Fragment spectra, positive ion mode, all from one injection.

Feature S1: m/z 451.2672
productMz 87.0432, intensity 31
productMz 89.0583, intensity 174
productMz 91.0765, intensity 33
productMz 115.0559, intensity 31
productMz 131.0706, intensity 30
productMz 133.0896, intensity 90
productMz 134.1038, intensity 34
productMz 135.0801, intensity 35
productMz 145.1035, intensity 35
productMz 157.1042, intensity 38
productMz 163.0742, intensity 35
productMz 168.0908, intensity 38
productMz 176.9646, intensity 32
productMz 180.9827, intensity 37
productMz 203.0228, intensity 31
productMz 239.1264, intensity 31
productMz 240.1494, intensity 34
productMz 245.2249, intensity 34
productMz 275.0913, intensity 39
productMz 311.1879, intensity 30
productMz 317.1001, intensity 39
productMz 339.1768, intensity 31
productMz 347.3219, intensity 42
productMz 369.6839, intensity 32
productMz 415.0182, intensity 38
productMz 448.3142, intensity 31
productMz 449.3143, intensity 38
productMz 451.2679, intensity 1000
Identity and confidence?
Fragments with one fitting formula: 131.0706 C6H11O3+. No confident formula. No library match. RT = 399 s

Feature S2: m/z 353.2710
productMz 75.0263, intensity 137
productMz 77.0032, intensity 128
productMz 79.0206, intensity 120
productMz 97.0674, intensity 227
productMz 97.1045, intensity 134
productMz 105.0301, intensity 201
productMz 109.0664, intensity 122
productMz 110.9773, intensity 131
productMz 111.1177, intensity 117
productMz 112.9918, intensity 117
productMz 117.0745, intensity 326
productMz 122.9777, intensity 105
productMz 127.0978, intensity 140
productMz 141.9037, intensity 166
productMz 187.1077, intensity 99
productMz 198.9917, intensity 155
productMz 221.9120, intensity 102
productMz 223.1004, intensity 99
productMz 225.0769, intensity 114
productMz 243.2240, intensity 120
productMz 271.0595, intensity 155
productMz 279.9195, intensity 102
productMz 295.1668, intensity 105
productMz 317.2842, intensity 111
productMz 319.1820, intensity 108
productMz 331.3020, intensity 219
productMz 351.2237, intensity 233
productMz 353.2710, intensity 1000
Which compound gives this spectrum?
Fragments with one fitting formula: 127.0978 C5H11N4+, 111.1177 C8H15+. No confident formula. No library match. RT = 400 s

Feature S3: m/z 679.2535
productMz 89.0588, intensity 135
productMz 113.0528, intensity 71
productMz 119.0853, intensity 67, ann C9H11+
productMz 133.0977, intensity 77, ann C5H13N2O2+
productMz 142.0732, intensity 67
productMz 149.0540, intensity 73
productMz 165.9947, intensity 79
productMz 183.0967, intensity 75
productMz 199.0239, intensity 75, ann C8H7O6+
productMz 227.1367, intensity 85
productMz 227.1733, intensity 109
productMz 228.1326, intensity 71
productMz 275.1656, intensity 79, ann C17H23O3+
productMz 276.8379, intensity 69
productMz 307.2591, intensity 111
productMz 320.1679, intensity 73
productMz 336.9829, intensity 77
productMz 337.1060, intensity 728
productMz 338.1030, intensity 149
productMz 365.1376, intensity 1000
productMz 366.1401, intensity 115
productMz 367.1547, intensity 81
productMz 367.2191, intensity 79
productMz 378.9669, intensity 79
productMz 426.1420, intensity 87, ann C20H20N5O6+
productMz 621.4465, intensity 83
productMz 676.4537, intensity 123
productMz 677.4719, intensity 268
Identity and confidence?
Best ion formula, uncertain: C36H35N6O8+. Estimated probability 0.59. RT = 408 s

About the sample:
Sample origin: Homo sapiens
MS platform: maXis
Study design: Fecal metabolomics of infants, comparing those who responded to rotavirus vaccine with those who did not. Stool extracts were profiled by untargeted LC-MS/MS alongside blanks and pooled QC samples.
Sample metadata: extract: 90% ethanol; treatment: antibiotic use: <6 months; clinical group: rotavirus vaccine responder; material: stool; cesarean delivery: No
Study: CMI - UVA Fecal Metabolomics Rotavirus Dataset
